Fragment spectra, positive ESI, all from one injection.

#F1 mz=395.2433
81.070 : 31 (C6H9+)
93.070 : 49 (C7H9+)
95.086 : 43 (C7H11+)
105.070 : 31 (C8H9+)
107.086 : 45 (C8H11+)
109.101 : 47 (C8H13+)
111.080 : 33 (C7H11O+)
119.086 : 40 (C9H11+)
121.065 : 18 (C8H9O+)
121.101 : 44 (C9H13+)
123.081 : 20 (C8H11O+)
133.101 : 26 (C10H13+)
135.080 : 19 (C9H11O+)
135.117 : 96 (C10H15+)
137.096 : 64 (C9H13O+)
145.101 : 92 (C11H13+)
147.117 : 28 (C11H15+)
153.128 : 26 (C10H17O+)
159.065 : 33 (C7H11O4+)
159.117 : 20 (C12H15+)
163.112 : 100 (C11H15O+)
171.116 : 25 (C13H15+)
181.122 : 67 (C11H17O2+)
189.127 : 19 (C13H17O+)
213.164 : 25 (C16H21+)
271.205 : 40 (C19H27O+)
299.201 : 24 (C20H27O2+)
317.211 : 21 (C20H29O3+)
Annotation: Likely formula C22H34O6 ([M+H]+, ion C22H35O6+). Estimated probability 0.85. RT 9.8 min.

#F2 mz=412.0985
81.070 : 17 (C6H9+)
93.070 : 21 (C7H9+)
95.086 : 21 (C7H11+)
107.086 : 16 (C8H11+)
109.065 : 11 (C7H9O+)
109.101 : 12 (C8H13+)
119.086 : 24 (C9H11+)
121.065 : 18 (C8H9O+)
121.101 : 11 (C9H13+)
123.081 : 11 (C8H11O+)
131.085 : 11 (C10H11+)
133.101 : 19 (C10H13+)
135.080 : 13 (C9H11O+)
145.101 : 14 (C11H13+)
147.117 : 26 (C11H15+)
157.101 : 25 (C12H13+)
171.117 : 27 (C13H15+)
173.132 : 13 (C13H17+)
175.112 : 25 (C12H15O+)
189.127 : 38 (C13H17O+)
199.112 : 31 (C14H15O+)
207.139 : 14
217.123 : 100
218.131 : 33
235.132 : 16
249.149 : 19
345.035 : 31
363.047 : 12
Annotation: Likely formula C22H19Cl2N3O ([M+H]+, ion C22H20Cl2N3O+). Class: Benzene and substituted derivatives. A better scan would help confirm this. Estimated probability 0.90. RT 10.1 min.

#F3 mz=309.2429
81.070 : 33 (C6H9+)
83.086 : 21 (C6H11+)
85.101 : 34 (C6H13+)
89.060 : 22
93.070 : 30 (C7H9+)
95.049 : 21 (C6H7O+)
95.086 : 34 (C7H11+)
99.080 : 22 (C6H11O+)
105.070 : 21 (C8H9+)
107.086 : 31 (C8H11+)
109.101 : 32 (C8H13+)
119.086 : 26 (C9H11+)
121.101 : 36 (C9H13+)
123.080 : 19 (C8H11O+)
125.096 : 22 (C8H13O+)
133.101 : 26 (C10H13+)
135.117 : 19 (C10H15+)
147.117 : 22 (C11H15+)
149.096 : 19 (C10H13O+)
151.097 : 22
151.112 : 24 (C10H15O+)
161.096 : 18 (C11H13O+)
161.133 : 18 (C12H17+)
165.128 : 24 (C11H17O+)
235.132 : 20
277.216 : 100 (C18H29O2+)
291.196 : 25
309.243 : 39 (C19H33O3+ (precursor))
Annotation: The ion is C19H33O3+. Class: Fatty Acyls. A better scan would help confirm this. Estimated probability 0.98. RT 10.1 min.

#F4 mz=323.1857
81.070 : 14 (C6H9+)
93.070 : 13 (C7H9+)
95.086 : 26 (C7H11+)
97.065 : 13 (C6H9O+)
105.070 : 11 (C8H9+)
107.085 : 16 (C8H11+)
109.101 : 18 (C8H13+)
113.096 : 14 (C7H13O+)
119.086 : 13 (C9H11+)
121.101 : 15 (C9H13+)
123.081 : 10 (C8H11O+)
133.102 : 14 (C10H13+)
147.080 : 11 (C10H11O+)
161.060 : 11 (C10H9O2+)
161.096 : 12 (C11H13O+)
179.106 : 11 (C11H15O2+)
193.086 : 14 (C11H13O3+)
207.102 : 11 (C12H15O3+)
231.138 : 13 (C15H19O2+)
239.128 : 13 (C13H19O4+)
245.154 : 17 (C16H21O2+)
249.112 : 11 (C14H17O4+)
249.149 : 31 (C15H21O3+)
263.165 : 17 (C16H23O3+)
263.200 : 13
291.160 : 46
305.175 : 36 (C18H25O4+)
323.186 : 100 (C18H27O5+ (precursor))
Annotation: The ion is C18H27O5+. Estimated probability 0.96. RT 10.1 min.

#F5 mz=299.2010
81.070 : 15 (C6H9+)
93.070 : 15 (C7H9+)
95.086 : 31 (C7H11+)
107.086 : 22 (C8H11+)
109.101 : 26 (C8H13+)
119.086 : 21 (C9H11+)
121.101 : 16 (C9H13+)
133.101 : 17 (C10H13+)
145.101 : 16 (C11H13+)
157.101 : 15 (C12H13+)
159.117 : 16 (C12H15+)
161.133 : 23 (C12H17+)
169.101 : 13 (C13H13+)
171.117 : 20 (C13H15+)
177.127 : 17 (C12H17O+)
183.117 : 15 (C14H15+)
197.133 : 23 (C15H17+)
207.138 : 24 (C13H19O2+)
211.148 : 19 (C16H19+)
213.164 : 21 (C16H21+)
215.143 : 16 (C15H19O+)
235.133 : 53
253.195 : 18 (C19H25+)
257.190 : 14 (C18H25O+)
267.159 : 14
271.206 : 14 (C19H27O+)
281.190 : 35 (C20H25O+)
299.200 : 100 (C20H27O2+ (precursor))
Annotation: The ion is C20H27O2+. Estimated probability 0.99. RT 10.1 min.

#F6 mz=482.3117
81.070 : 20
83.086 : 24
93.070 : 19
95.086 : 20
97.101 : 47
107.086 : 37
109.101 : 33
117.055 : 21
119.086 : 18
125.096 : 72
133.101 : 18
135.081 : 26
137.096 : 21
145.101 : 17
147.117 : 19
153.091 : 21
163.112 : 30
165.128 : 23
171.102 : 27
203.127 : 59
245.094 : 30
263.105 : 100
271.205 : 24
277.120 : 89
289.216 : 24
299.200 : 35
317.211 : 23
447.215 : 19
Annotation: Small ions: 171.102 C9H15O3+, 165.128 C11H17O+, 163.112 C11H15O+, 153.091 C9H13O2+, 147.117 C11H15+, 145.101 C11H13+, 137.096 C9H13O+, 135.081 C9H11O+, 133.101 C10H13+, 125.096 C8H13O+, 119.086 C9H11+, 117.055 C5H9O3+, 109.101 C8H13+, 107.086 C8H11+, 97.101 C7H13+, 95.086 C7H11+, 93.070 C7H9+, 83.086 C6H11+, 81.070 C6H9+. RT 10.2 min.

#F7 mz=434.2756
81.070 : 37 (C6H9+)
91.054 : 22 (C7H7+)
93.070 : 28 (C7H9+)
95.086 : 55 (C7H11+)
105.070 : 25 (C8H9+)
107.086 : 32 (C8H11+)
109.101 : 36 (C8H13+)
111.081 : 23 (C7H11O+)
119.086 : 29 (C9H11+)
121.102 : 23 (C9H13+)
123.080 : 22 (C8H11O+)
131.085 : 22 (C10H11+)
133.101 : 28 (C10H13+)
135.080 : 27 (C9H11O+)
137.096 : 21 (C9H13O+)
151.075 : 35 (C9H11O2+)
159.117 : 25 (C12H15+)
165.092 : 21 (C10H13O2+)
167.143 : 30 (C11H19O+)
173.132 : 58 (C13H17+)
191.143 : 26 (C13H19O+)
201.128 : 35 (C14H17O+)
219.137 : 50 (C14H19O2+)
223.169 : 36 (C14H23O2+)
237.148 : 57 (C14H21O3+)
251.164 : 48
255.159 : 100 (C14H23O4+)
269.174 : 50 (C15H25O4+)
Annotation: Likely formula C21H36O8 ([M+NH4]+, ion C21H40NO8+). A better scan would help confirm this. Estimated probability 0.85. RT 10.3 min.

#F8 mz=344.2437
81.070 : 12 (C6H9+)
87.044 : 13 (C4H7O2+)
88.076 : 7 (C4H10NO+)
91.054 : 8 (C7H7+)
93.070 : 14 (C7H9+)
95.086 : 14 (C7H11+)
103.075 : 100 (C5H11O2+)
105.070 : 8 (C8H9+)
107.049 : 14 (C7H7O+)
107.086 : 10 (C8H11+)
109.101 : 21 (C8H13+)
111.081 : 8 (C7H11O+)
119.049 : 8 (C8H7O+)
119.086 : 7 (C9H11+)
121.101 : 9 (C9H13+)
123.117 : 8 (C9H15+)
133.065 : 9 (C9H9O+)
133.101 : 13 (C10H13+)
134.081 : 11 (C5H12NO3+)
135.081 : 33 (C9H11O+)
135.117 : 11 (C10H15+)
149.097 : 10 (C10H13O+)
149.133 : 8 (C11H17+)
165.091 : 11 (C10H13O2+)
249.222 : 10 (C17H29O+)
277.216 : 10
284.295 : 13
295.227 : 17
Annotation: Tentative composition C18H34NO5+. Estimated probability 0.54. RT 10.3 min.

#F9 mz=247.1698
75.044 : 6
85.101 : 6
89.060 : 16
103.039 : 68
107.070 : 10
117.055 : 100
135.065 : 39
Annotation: Small ions: 89.060 C4H9O2+, 85.101 C6H13+, 75.044 C3H7O2+. Possible markers: 89.060 (polyethylene glycol unit). RT 10.4 min.

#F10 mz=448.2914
81.070 : 12 (C6H9+)
83.086 : 26 (C6H11+)
91.054 : 9 (C7H7+)
93.070 : 9 (C7H9+)
95.086 : 15 (C7H11+)
97.065 : 7 (C6H9O+)
97.101 : 13 (C7H13+)
107.085 : 13 (C8H11+)
109.101 : 26 (C8H13+)
111.080 : 21 (C7H11O+)
119.086 : 12 (C9H11+)
121.101 : 8 (C9H13+)
125.096 : 25 (C8H13O+)
133.101 : 8 (C10H13+)
135.080 : 12 (C9H11O+)
139.075 : 12 (C8H11O2+)
153.091 : 8 (C9H13O2+)
155.106 : 8 (C9H15O2+)
157.086 : 16 (C8H13O3+)
159.065 : 53 (C7H11O4+)
173.117 : 12 (C9H17O3+)
175.097 : 16 (C8H15O4+)
189.112 : 35 (C9H17O4+)
203.127 : 19 (C10H19O4+)
245.138 : 100 (C12H21O5+)
259.154 : 71 (C13H23O5+)
271.154 : 69 (C14H23O5+)
399.238 : 17 (C21H35O7+)
Annotation: Likely formula C22H38O8 ([M+NH4]+, ion C22H42NO8+). A better scan would help confirm this. Estimated probability 0.89. RT 10.4 min.

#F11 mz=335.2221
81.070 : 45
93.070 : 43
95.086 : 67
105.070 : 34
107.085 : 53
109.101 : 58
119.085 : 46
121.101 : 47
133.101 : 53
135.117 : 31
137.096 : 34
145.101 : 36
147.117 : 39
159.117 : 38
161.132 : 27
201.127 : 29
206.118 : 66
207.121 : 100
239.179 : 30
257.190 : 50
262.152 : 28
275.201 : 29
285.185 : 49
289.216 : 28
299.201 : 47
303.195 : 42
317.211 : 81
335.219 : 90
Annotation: Precursor loses H2O to 317.211, CH4O to 303.195, 2 H2O to 299.201, C2H4O2 to 275.201. Small ions: 161.132 C12H17+, 159.117 C12H15+, 147.117 C11H15+, 145.101 C11H13+, 137.096 C9H13O+, 135.117 C10H15+, 133.101 C10H13+, 121.101 C9H13+, 119.085 C9H11+, 109.101 C8H13+, 107.085 C8H11+, 105.070 C8H9+, 95.086 C7H11+, 93.070 C7H9+, 81.070 C6H9+. RT 10.4 min.

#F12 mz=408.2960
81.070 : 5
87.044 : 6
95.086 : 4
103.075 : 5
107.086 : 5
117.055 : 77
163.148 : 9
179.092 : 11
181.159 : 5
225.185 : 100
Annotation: Ranked ion formulas (unconfirmed): C20H42NO7+ (82% of fragment height). Small ions: 163.148 C12H19+, 117.055 C5H9O3+, 103.075 C5H11O2+, 87.044 C4H7O2+, 81.070 C6H9+. RT 10.5 min.

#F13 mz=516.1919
81.070 : 15 (C6H9+)
83.086 : 7 (C6H11+)
91.054 : 13 (C7H7+)
93.070 : 11 (C7H9+)
95.085 : 16 (C7H11+)
105.070 : 8 (C8H9+)
107.086 : 17 (C8H11+)
109.102 : 11 (C8H13+)
111.117 : 8 (C8H15+)
119.085 : 12 (C9H11+)
121.101 : 15 (C9H13+)
123.081 : 9 (C8H11O+)
133.101 : 10 (C10H13+)
135.080 : 11 (C9H11O+)
135.117 : 8 (C10H15+)
137.096 : 7 (C9H13O+)
145.101 : 8 (C11H13+)
149.096 : 9 (C10H13O+)
151.112 : 7 (C10H15O+)
161.096 : 8 (C11H13O+)
172.956 : 100 (C7H3Cl2O+)
195.066 : 11 (C10H11O4+)
239.003 : 10 (C12H9Cl2O+)
295.065 : 19 (C16H17Cl2O+)
309.008 : 9
341.034 : 41 (C16H15Cl2O4+)
369.102 : 12 (C19H23Cl2O3+)
397.097 : 32 (C20H23Cl2O4+)
Annotation: Tentative composition C25H36Cl2NO6+. Estimated probability 0.56. RT 10.5 min.

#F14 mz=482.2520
81.070 : 4 (C6H9+)
83.086 : 23 (C6H11+)
93.070 : 5 (C7H9+)
97.101 : 16 (C7H13+)
107.086 : 10 (C8H11+)
111.081 : 18 (C7H11O+)
125.096 : 29 (C8H13O+)
135.080 : 8 (C9H11O+)
139.075 : 14 (C8H11O2+)
143.107 : 4 (C8H15O2+)
153.091 : 8 (C9H13O2+)
157.086 : 11 (C8H13O3+)
189.112 : 24 (C9H17O4+)
203.128 : 23 (C10H19O4+)
231.078 : 5 (C11H16ClO3+)
245.094 : 8 (C12H18ClO3+)
263.105 : 81 (C12H20ClO4+)
277.120 : 100 (C13H22ClO4+)
433.199 : 8 (C21H34ClO7+)
Annotation: Tentative composition C22H41ClNO8+. Estimated probability 0.53. RT 10.5 min.

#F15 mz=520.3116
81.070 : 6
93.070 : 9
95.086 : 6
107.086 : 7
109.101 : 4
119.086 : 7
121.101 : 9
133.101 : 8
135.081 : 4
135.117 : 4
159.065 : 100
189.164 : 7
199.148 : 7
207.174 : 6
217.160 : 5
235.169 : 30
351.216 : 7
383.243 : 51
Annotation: Ranked ion formulas (unconfirmed): C25H46NO10+ (92% of fragment height). Top candidate: [M+NH4]+ of C25H42O10. If C25H46NO10+: main product ions: 383.243 C21H35O6+, 235.169 C15H23O2+, 207.174 C14H23O+, 199.148 C15H19+, 189.164 C14H21+, 159.065 C7H11O4+, 135.117 C10H15+, 135.081 C9H11O+, 133.101 C10H13+, 121.101 C9H13+, 119.086 C9H11+, 109.101 C8H13+, 107.086 C8H11+, 95.086 C7H11+, 93.070 C7H9+, 81.070 C6H9+. RT 10.5 min.

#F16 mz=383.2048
81.070 : 85 (C6H9+)
83.086 : 35 (C6H11+)
85.065 : 45 (C5H9O+)
91.054 : 78 (C7H7+)
93.070 : 63 (C7H9+)
95.049 : 38 (C6H7O+)
95.086 : 100 (C7H11+)
105.070 : 55 (C8H9+)
107.086 : 83 (C8H11+)
109.065 : 38 (C7H9O+)
109.101 : 80 (C8H13+)
111.117 : 63 (C8H15+)
119.085 : 65 (C9H11+)
121.101 : 87 (C9H13+)
123.081 : 48 (C8H11O+)
123.117 : 50 (C9H15+)
125.096 : 43 (C8H13O+)
133.101 : 63 (C10H13+)
135.080 : 43 (C9H11O+)
135.117 : 36 (C10H15+)
145.101 : 42 (C11H13+)
147.081 : 35 (C10H11O+)
149.096 : 41 (C10H13O+)
157.101 : 37 (C12H13+)
159.117 : 48 (C12H15+)
167.107 : 48 (C10H15O2+)
187.112 : 36 (C13H15O+)
192.138 : 48
Annotation: [M+Na]+ of C18H32O7; probably Tributyl citrate, CCCCOC(=O)CC(O)(CC(=O)OCCCC)C(=O)OCCCC or a near isomer. Another ion of the same compound would help confirm this. Estimated probability 0.80. RT 10.6 min.

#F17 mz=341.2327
81.070 : 18 (C6H9+)
83.086 : 13 (C6H11+)
93.070 : 13 (C7H9+)
95.086 : 21 (C7H11+)
107.086 : 17 (C8H11+)
109.101 : 13 (C8H13+)
115.039 : 47 (C5H7O3+)
119.086 : 17 (C9H11+)
121.101 : 14 (C9H13+)
125.060 : 13 (C7H9O2+)
133.101 : 25 (C10H13+)
137.060 : 35 (C8H9O2+)
147.117 : 12 (C11H15+)
165.055 : 34 (C9H9O3+)
175.112 : 13 (C12H15O+)
179.107 : 33 (C11H15O2+)
183.065 : 16 (C9H11O4+)
193.122 : 73 (C12H17O2+)
197.081 : 22 (C10H13O4+)
221.117 : 45
225.148 : 17 (C13H21O3+)
239.126 : 14
249.185 : 35 (C16H25O2+)
253.143 : 60 (C14H21O4+)
277.180 : 45 (C17H25O3+)
281.212 : 95 (C17H29O3+)
296.295 : 100
309.207 : 63
Annotation: Likely formula C19H32O5 ([M+H]+, ion C19H33O5+). Estimated probability 0.77. RT 10.6 min.

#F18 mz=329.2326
81.070 : 5 (C6H9+)
93.070 : 9 (C7H9+)
95.086 : 5 (C7H11+)
111.080 : 9 (C7H11O+)
121.065 : 8 (C8H9O+)
139.075 : 84 (C8H11O2+)
153.091 : 5 (C9H13O2+)
167.070 : 100 (C9H11O3+)
185.081 : 7 (C9H13O4+)
199.096 : 12 (C10H15O4+)
279.232 : 4
Annotation: Likely formula C18H32O5 ([M+H]+, ion C18H33O5+). Estimated probability 0.88. RT 10.6 min.

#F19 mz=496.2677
97.101 : 17 (C7H13+)
107.086 : 9 (C8H11+)
125.096 : 30 (C8H13O+)
135.080 : 8 (C9H11O+)
153.091 : 8 (C9H13O2+)
203.128 : 25 (C10H19O4+)
245.094 : 8 (C12H18ClO3+)
277.120 : 100 (C13H22ClO4+)
447.214 : 6 (C22H36ClO7+)
Annotation: Likely formula C23H39ClO8 ([M+NH4]+, ion C23H43ClNO8+). Class: Carboxylic acids and derivatives. Estimated probability 0.78. RT 10.7 min.

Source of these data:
Source given for the study: environmental samples
Acquired on: Q Exactive
Preparation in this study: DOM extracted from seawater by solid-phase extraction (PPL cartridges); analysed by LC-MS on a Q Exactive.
Extract: solid-phase extraction (PPL)
Method: Q Exactive LC-MS
Material: coral reef seawater dissolved organic matter
Setting: coral reef
Project: DOM - Curacao Coral Reef
Keywords: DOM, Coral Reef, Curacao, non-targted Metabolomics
